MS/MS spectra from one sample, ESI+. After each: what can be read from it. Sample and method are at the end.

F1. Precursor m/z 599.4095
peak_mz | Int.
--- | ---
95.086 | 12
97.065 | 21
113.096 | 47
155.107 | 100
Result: Tentative composition C40H55O4+. Confidence 0.67. RT 11.2 min.
Peak formulas, by exact mass: 95.086 C7H11+ | 97.065 C6H9O+ | 113.096 C7H13O+ | 155.107 C9H15O2+

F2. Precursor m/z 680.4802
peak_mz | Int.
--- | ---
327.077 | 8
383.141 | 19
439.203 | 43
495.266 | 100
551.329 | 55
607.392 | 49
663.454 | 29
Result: [M+NH4]+ of C42H63O4P, probably Tris(2,4-di-tert-butylphenyl)phosphate, CC(C)(C)c1ccc(OP(=O)(Oc2ccc(C(C)(C)C)cc2C(C)(C)C)Oc2ccc(C(C)(C)C)cc2C(C)(C)C)c(C(C)(C)C)c1. Confidence 0.84. RT 11.3 min.
Candidates for C42H63O4P [M+NH4]+, with the chance of each: Tris(2,4-di-tert-butylphenyl)phosphate, CC(C)(C)c1ccc(OP(=O)(Oc2ccc(C(C)(C)C)cc2C(C)(C)C)Oc2ccc(C(C)(C)C)cc2C(C)(C)C)c(C(C)(C)C)c1 84% | something else 16%
Peak formulas, by exact mass: 327.077 C18H16O4P+ | 383.141 C22H24O4P+ | 439.203 C26H32O4P+ | 495.266 C30H40O4P+ | 551.329 C34H48O4P+ | 607.392 C38H56O4P+ (loss of C4H11N) | 663.454 C42H64O4P+ (loss of NH3)

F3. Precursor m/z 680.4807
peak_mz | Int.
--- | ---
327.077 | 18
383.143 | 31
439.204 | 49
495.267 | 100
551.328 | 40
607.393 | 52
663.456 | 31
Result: [M+NH4]+ of C42H63O4P, probably Tris(2,4-di-tert-butylphenyl)phosphate, CC(C)(C)c1ccc(OP(=O)(Oc2ccc(C(C)(C)C)cc2C(C)(C)C)Oc2ccc(C(C)(C)C)cc2C(C)(C)C)c(C(C)(C)C)c1. Class: Organic phosphoric acids and derivatives. Confidence 0.84. RT 11.4 min.
Candidates for C42H63O4P [M+NH4]+, with the chance of each: Tris(2,4-di-tert-butylphenyl)phosphate, CC(C)(C)c1ccc(OP(=O)(Oc2ccc(C(C)(C)C)cc2C(C)(C)C)Oc2ccc(C(C)(C)C)cc2C(C)(C)C)c(C(C)(C)C)c1 84% | something else 16%
Peak formulas, by exact mass: 327.077 C18H16O4P+ | 439.204 C26H32O4P+ | 495.267 C30H40O4P+ | 551.328 C34H48O4P+ | 607.393 C38H56O4P+ (loss of C4H11N) | 663.456 C42H64O4P+ (loss of NH3)

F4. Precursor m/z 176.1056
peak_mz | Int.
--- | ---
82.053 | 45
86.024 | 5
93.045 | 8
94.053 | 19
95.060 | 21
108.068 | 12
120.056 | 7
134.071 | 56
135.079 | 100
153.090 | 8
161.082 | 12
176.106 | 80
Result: Fragments with one fitting formula: 161.082 C8H9N4+, 134.071 C7H8N3+, 120.056 C6H6N3+. No formula scored well. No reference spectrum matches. RT 11.5 min.

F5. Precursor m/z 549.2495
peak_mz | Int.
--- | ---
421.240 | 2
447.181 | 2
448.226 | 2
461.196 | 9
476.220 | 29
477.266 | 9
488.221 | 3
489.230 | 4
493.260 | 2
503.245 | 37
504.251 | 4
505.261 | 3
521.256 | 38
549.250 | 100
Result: C33H33N4O4+; most likely C33H32N4O4 as [M+H]+. No structure assigned. Class: Tetrapyrroles and derivatives. This scan alone may not settle the call. Confidence 0.82. RT 11.5 min.
Candidates for C33H32N4O4 [M+H]+, with the chance of each: CCC1=C(C)C2=NC1=CC1=NC3=C4C5=NC(=CC6=NC(=C2)C(CC)=C6C)C(C)C5CCC(=O)C4(O)OC(=O)C3=C1C (in silico) 12% | something else 88%
Peak formulas, by exact mass: 421.240 C28H29N4+ | 447.181 C28H23N4O2+ | 461.196 C29H25N4O2+ (loss of C4H8O2) | 477.266 C31H33N4O+ (loss of C2O3) | 493.260 C31H33N4O2+ (loss of C2O2) | 503.245 C32H31N4O2+ (loss of CH2O2) | 505.261 C32H33N4O2+ (loss of CO2) | 521.256 C32H33N4O3+ (loss of CO) | 549.250 C33H33N4O4+ (precursor)

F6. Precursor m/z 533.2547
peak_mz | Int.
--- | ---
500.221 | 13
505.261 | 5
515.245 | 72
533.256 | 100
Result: C33H33N4O3+; most likely C33H32N4O3 as [M+H]+. No structure assigned. Class: Tetrapyrroles and derivatives. Confidence 0.81. RT 11.5 min.
Peak formulas, by exact mass: 500.221 C32H28N4O2+• | 505.261 C32H33N4O2+ (loss of CO) | 515.245 C33H31N4O2+ (loss of H2O) | 533.256 C33H33N4O3+ (precursor)

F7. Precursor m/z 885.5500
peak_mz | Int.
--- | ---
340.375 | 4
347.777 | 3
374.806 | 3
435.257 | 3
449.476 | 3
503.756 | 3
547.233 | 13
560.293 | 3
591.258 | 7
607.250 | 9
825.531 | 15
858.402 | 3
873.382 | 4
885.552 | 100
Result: Tentative composition C55H73N4O6+. Another ion of the same compound would help confirm this. Confidence 0.57. RT 11.5 min.
Peak formulas, by exact mass: 435.257 C31H33NO+• | 547.233 C33H31N4O4+ | 591.258 C35H35N4O5+ | 825.531 C53H69N4O4+ (loss of C2H4O2) | 885.552 C55H73N4O6+ (precursor)

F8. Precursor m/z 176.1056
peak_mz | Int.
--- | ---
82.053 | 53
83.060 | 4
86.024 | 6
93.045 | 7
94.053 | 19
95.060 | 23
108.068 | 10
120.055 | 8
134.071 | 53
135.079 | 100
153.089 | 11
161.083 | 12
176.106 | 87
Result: Fragments with one fitting formula: 161.083 C8H9N4+, 134.071 C7H8N3+, 120.055 C6H6N3+. No formula scored well. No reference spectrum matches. RT 11.6 min.

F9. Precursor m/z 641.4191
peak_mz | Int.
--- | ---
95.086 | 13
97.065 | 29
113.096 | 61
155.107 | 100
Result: [M+H]+ of C42H56O5; best candidate, uncertain: Crassostreaxanthin A acetate, CC(=O)CC1CC(C)C(C)(CC(=O)C(C)=CC=CC(C)=CC=CC=C(C)C=CC=C(C)C#CC2=C(C)CC(OC(C)=O)CC2(C)C)O1. Confidence 0.66. RT 11.6 min.
Candidates for C42H56O5 [M+H]+, with the chance of each: Crassostreaxanthin A acetate, CC(=O)CC1CC(C)C(C)(CC(=O)C(C)=CC=CC(C)=CC=CC=C(C)C=CC=C(C)C#CC2=C(C)CC(OC(C)=O)CC2(C)C)O1 66% | something else 34%
Peak formulas, by exact mass: 95.086 C7H11+ | 97.065 C6H9O+ | 113.096 C7H13O+ | 155.107 C9H15O2+

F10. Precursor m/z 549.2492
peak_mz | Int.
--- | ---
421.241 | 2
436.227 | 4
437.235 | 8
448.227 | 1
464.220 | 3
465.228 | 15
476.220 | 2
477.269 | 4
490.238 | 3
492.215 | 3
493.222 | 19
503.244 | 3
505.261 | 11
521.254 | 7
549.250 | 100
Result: Mass differences fit CO to 521.254, CO2 to 505.261, CH2O2 to 503.244. Candidate ion formulas, none certain: C27H42NaO8S+ (score 0.29, explains 92%); C33H33N4O4+ (score 0.29, explains 94%). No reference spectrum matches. RT 11.7 min.

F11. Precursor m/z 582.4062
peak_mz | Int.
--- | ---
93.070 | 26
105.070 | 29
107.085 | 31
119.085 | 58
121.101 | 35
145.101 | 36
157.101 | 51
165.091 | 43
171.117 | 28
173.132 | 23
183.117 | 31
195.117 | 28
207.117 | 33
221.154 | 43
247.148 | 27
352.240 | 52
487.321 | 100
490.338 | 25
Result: Fragments with one fitting formula: 173.132 C13H17+, 171.117 C13H15+, 157.101 C12H13+, 145.101 C11H13+, 121.101 C9H13+, 119.085 C9H11+, 107.085 C8H11+, 105.070 C8H9+, 93.070 C7H9+. No formula scored well. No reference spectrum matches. RT 11.7 min.

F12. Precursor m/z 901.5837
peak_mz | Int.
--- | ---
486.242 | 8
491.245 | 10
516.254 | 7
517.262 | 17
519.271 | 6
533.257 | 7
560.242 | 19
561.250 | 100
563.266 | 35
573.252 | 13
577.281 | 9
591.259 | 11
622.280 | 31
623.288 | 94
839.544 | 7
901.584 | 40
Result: C56H77N4O6+; most likely C56H76N4O6 as [M+H]+. No structure assigned. Class: Tetrapyrroles and derivatives. Confidence 0.77. RT 11.7 min.
Peak formulas, by exact mass: 486.242 C34H32NO2+ | 516.254 C35H34NO3+ | 561.250 C34H33N4O4+ | 563.266 C34H35N4O4+ | 577.281 C35H37N4O4+ | 591.259 C35H35N4O5+ | 622.280 C36H38N4O6+• | 623.288 C36H39N4O6+ | 901.584 C56H77N4O6+ (precursor)

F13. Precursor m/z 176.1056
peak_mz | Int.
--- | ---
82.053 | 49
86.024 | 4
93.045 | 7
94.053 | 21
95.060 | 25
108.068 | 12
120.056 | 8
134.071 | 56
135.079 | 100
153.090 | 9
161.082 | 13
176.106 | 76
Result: Fragments with one fitting formula: 161.082 C8H9N4+, 134.071 C7H8N3+, 120.056 C6H6N3+. No formula scored well. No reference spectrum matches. RT 11.8 min.

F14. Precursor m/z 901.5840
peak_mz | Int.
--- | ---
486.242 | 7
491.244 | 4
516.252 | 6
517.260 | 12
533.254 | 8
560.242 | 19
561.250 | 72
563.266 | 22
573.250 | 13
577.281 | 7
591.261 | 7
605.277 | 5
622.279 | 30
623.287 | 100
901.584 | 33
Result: C56H77N4O6+; most likely C56H76N4O6 as [M+H]+. No structure assigned. Class: Tetrapyrroles and derivatives. Confidence 0.77. RT 11.8 min.
Peak formulas, by exact mass: 486.242 C34H32NO2+ | 533.254 C33H33N4O3+ | 561.250 C34H33N4O4+ | 563.266 C34H35N4O4+ | 573.250 C35H33N4O4+ | 577.281 C35H37N4O4+ | 591.261 C35H35N4O5+ | 605.277 C36H37N4O5+ | 622.279 C36H38N4O6+• | 623.287 C36H39N4O6+ | 901.584 C56H77N4O6+ (precursor)

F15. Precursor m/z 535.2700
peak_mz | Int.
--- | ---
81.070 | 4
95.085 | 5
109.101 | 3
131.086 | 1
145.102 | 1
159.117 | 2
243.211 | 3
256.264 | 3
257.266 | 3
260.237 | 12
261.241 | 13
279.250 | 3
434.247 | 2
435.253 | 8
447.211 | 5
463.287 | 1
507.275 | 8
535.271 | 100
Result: Mass differences fit CO to 507.275. Fragments with one fitting formula: 159.117 C12H15+, 145.102 C11H13+, 131.086 C10H11+, 109.101 C8H13+, 95.085 C7H11+, 81.070 C6H9+. Candidate ion formulas, none certain: C33H35N4O3+ (score 0.10, explains 85%). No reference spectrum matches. RT 11.9 min.

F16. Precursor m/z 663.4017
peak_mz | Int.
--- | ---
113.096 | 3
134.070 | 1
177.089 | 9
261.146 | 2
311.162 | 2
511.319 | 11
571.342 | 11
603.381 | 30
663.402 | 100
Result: C42H56NaO5+; most likely C42H56O5 as [M+Na]+. No structure assigned. Class: Prenol lipids. Confidence 0.82. RT 11.9 min.
Candidates for C42H56O5 [M+Na]+, with the chance of each: Crassostreaxanthin A acetate, CC(=O)CC1CC(C)C(C)(CC(=O)C(C)=CC=CC(C)=CC=CC=C(C)C=CC=C(C)C#CC2=C(C)CC(OC(C)=O)CC2(C)C)O1 33% | something else 67%
Peak formulas, by exact mass: 113.096 C7H13O+ | 177.089 C9H14NaO2+ | 261.146 C14H22NaO3+ | 311.162 C18H24NaO3+ | 511.319 C33H44NaO3+ | 603.381 C40H52NaO3+ (loss of C2H4O2) | 663.402 C42H56NaO5+ (precursor)

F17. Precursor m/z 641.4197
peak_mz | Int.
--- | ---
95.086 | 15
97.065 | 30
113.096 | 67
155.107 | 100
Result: [M+H]+ of C42H56O5; best candidate, uncertain: Crassostreaxanthin A acetate, CC(=O)CC1CC(C)C(C)(CC(=O)C(C)=CC=CC(C)=CC=CC=C(C)C=CC=C(C)C#CC2=C(C)CC(OC(C)=O)CC2(C)C)O1. Confidence 0.66. RT 11.9 min.
Candidates for C42H56O5 [M+H]+, with the chance of each: Crassostreaxanthin A acetate, CC(=O)CC1CC(C)C(C)(CC(=O)C(C)=CC=CC(C)=CC=CC=C(C)C=CC=C(C)C#CC2=C(C)CC(OC(C)=O)CC2(C)C)O1 66% | something else 34%
Peak formulas, by exact mass: 95.086 C7H11+ | 97.065 C6H9O+ | 113.096 C7H13O+ | 155.107 C9H15O2+

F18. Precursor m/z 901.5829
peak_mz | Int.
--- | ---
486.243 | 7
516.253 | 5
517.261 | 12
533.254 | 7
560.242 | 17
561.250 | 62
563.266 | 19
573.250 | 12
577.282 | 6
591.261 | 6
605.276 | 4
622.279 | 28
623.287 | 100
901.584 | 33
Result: C56H77N4O6+; most likely C56H76N4O6 as [M+H]+. No structure assigned. Class: Tetrapyrroles and derivatives. Confidence 0.77. RT 11.9 min.
Peak formulas, by exact mass: 486.243 C34H32NO2+ | 516.253 C35H34NO3+ | 517.261 C33H33N4O2+ | 533.254 C33H33N4O3+ | 561.250 C34H33N4O4+ | 563.266 C34H35N4O4+ | 573.250 C35H33N4O4+ | 577.282 C35H37N4O4+ | 591.261 C35H35N4O5+ | 605.276 C36H37N4O5+ | 622.279 C36H38N4O6+• | 623.287 C36H39N4O6+ | 901.584 C56H77N4O6+ (precursor)

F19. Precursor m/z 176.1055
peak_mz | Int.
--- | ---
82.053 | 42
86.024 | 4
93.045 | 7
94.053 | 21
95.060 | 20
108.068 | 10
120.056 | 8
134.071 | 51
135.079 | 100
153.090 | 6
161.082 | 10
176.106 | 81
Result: Fragments with one fitting formula: 161.082 C8H9N4+, 134.071 C7H8N3+, 120.056 C6H6N3+. No formula scored well. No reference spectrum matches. RT 11.9 min.

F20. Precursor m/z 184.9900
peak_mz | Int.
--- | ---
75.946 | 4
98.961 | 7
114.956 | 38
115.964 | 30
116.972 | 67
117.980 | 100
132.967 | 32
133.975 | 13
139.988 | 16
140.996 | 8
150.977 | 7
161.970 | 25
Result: Likely inorganic or metal-containing ion. Confidence 0.80. RT 11.9 min.

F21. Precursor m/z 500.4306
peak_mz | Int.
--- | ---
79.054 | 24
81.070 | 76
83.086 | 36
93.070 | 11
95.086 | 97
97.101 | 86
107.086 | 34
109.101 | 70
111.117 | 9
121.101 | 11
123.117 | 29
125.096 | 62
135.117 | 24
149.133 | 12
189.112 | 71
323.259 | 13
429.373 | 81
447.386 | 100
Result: Tentative composition C29H58NO5+. Confidence 0.69. RT 12.0 min.
Peak formulas, by exact mass: 79.054 C6H7+ | 81.070 C6H9+ | 83.086 C6H11+ | 93.070 C7H9+ | 95.086 C7H11+ | 97.101 C7H13+ | 107.086 C8H11+ | 109.101 C8H13+ | 111.117 C8H15+ | 121.101 C9H13+ | 123.117 C9H15+ | 125.096 C8H13O+ | 135.117 C10H15+ | 149.133 C11H17+ | 189.112 C9H17O4+ | 429.373 C29H49O2+ (loss of H9NO3)

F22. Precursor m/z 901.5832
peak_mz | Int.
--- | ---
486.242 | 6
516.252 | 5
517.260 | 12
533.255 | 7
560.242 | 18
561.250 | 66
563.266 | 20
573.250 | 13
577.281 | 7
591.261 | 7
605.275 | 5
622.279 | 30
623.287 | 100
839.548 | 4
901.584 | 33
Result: C56H77N4O6+; most likely C56H76N4O6 as [M+H]+. No structure assigned. Confidence 0.77. RT 12.0 min.
Peak formulas, by exact mass: 486.242 C34H32NO2+ | 533.255 C33H33N4O3+ | 561.250 C34H33N4O4+ | 563.266 C34H35N4O4+ | 573.250 C35H33N4O4+ | 577.281 C35H37N4O4+ | 591.261 C35H35N4O5+ | 605.275 C36H37N4O5+ | 622.279 C36H38N4O6+• | 623.287 C36H39N4O6+ | 839.548 C54H71N4O4+ (loss of C2H6O2) | 901.584 C56H77N4O6+ (precursor)

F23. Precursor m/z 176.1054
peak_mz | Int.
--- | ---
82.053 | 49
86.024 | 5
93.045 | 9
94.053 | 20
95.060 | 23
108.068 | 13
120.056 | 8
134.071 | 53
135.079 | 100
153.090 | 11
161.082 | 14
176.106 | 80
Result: Fragments with one fitting formula: 161.082 C8H9N4+, 134.071 C7H8N3+, 120.056 C6H6N3+. No formula scored well. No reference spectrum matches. RT 12.0 min.

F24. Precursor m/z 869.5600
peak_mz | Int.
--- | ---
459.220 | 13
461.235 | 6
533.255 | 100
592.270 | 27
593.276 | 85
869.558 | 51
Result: Tentative composition C55H73N4O5+. Confidence 0.51. RT 12.1 min.
Candidates for C55H72N4O5 [M+H]+, with the chance of each: C=Cc1c(C)c2cc3nc(c4c5[nH]c(cc6nc(cc1[nH]2)C(C)=C6CC)c(C)c5C(=O)C4C(=O)OC)C(CCC(=O)OCC=C(C)CCC=C(C)CCCC(C)CCCC(C)C)C3C (in silico) 13% | something else 87%
Peak formulas, by exact mass: 459.220 C32H29NO2+• | 533.255 C33H33N4O3+ | 592.270 C35H36N4O5+• | 593.276 C35H37N4O5+ | 869.558 C55H73N4O5+ (precursor)

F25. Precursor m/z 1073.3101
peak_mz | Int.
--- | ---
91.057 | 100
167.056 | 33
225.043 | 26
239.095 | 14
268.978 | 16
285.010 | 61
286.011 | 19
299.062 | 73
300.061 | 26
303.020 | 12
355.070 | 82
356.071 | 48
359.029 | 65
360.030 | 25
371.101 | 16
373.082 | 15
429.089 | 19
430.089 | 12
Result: Likely siloxane background ion. Confidence 0.95. RT 12.1 min.

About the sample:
Source given for the study: environmental samples
Acquired on: Q Exactive
Preparation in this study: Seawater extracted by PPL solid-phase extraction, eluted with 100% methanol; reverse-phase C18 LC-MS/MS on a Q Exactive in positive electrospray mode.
Material: seawater dissolved organic matter
Extract: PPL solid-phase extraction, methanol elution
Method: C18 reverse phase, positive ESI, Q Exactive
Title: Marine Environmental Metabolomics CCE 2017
